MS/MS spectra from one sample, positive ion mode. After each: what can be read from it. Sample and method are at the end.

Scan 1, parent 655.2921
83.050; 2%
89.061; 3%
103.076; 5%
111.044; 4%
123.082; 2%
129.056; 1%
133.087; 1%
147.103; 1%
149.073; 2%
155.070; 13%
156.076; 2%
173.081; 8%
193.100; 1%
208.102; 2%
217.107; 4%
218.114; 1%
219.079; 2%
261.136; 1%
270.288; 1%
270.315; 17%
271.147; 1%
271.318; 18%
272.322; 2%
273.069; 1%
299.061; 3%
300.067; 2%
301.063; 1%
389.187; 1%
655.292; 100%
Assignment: Tentative composition C30H48NaO14+. This ion alone may not settle the call. RT = 334 s.
Annotated peaks: 655.292 C30H48NaO14+ (precursor); 261.136 C12H21O6+; 173.081 C8H13O4+; 147.103 C7H15O3+; 129.056 C6H9O3+; 123.082 C8H11O+; 111.044 C6H7O2+; 103.076 C5H11O2+; 89.061 C4H9O2+; 83.050 C5H7O+

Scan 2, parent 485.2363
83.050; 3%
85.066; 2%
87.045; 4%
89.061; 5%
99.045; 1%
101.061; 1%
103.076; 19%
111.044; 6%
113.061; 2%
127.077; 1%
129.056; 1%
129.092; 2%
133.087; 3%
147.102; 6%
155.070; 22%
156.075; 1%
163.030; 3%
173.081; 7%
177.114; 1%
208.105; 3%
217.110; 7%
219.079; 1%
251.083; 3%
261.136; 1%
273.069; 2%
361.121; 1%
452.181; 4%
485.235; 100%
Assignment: By mass alone: 129.092 C7H13O2+, 89.061 C4H9O2+, 87.045 C4H7O2+, 85.066 C5H9O+, 83.050 C5H7O+. RT = 336 s

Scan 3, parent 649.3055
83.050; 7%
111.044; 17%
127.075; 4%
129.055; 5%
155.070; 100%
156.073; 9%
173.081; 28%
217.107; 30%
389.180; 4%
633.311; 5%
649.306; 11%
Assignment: Tentative composition C30H49O15+. RT = 337 s.
Annotated peaks: 649.306 C30H49O15+ (precursor); 389.180 C18H29O9+; 217.107 C10H17O5+; 173.081 C8H13O4+; 129.055 C6H9O3+; 127.075 C7H11O2+; 111.044 C6H7O2+; 83.050 C5H7O+
Ranked candidates for C30H48O15 [M+H]+: O=C1CCCCC(=O)OCCOCCOC(=O)CCCCC(=O)OCCOCCOC(=O)CCCCC(=O)OCCOCCO1 (in silico): 0.22; something else: 0.78

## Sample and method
Organism: Homo sapiens
Acquired on: Q Exactive
Study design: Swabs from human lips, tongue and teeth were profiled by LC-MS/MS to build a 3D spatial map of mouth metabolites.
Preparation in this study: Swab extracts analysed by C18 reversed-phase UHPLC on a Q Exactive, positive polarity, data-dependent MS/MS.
Material: mouth swab
Method: C18 RP-UHPLC, Q Exactive, positive mode
Dataset: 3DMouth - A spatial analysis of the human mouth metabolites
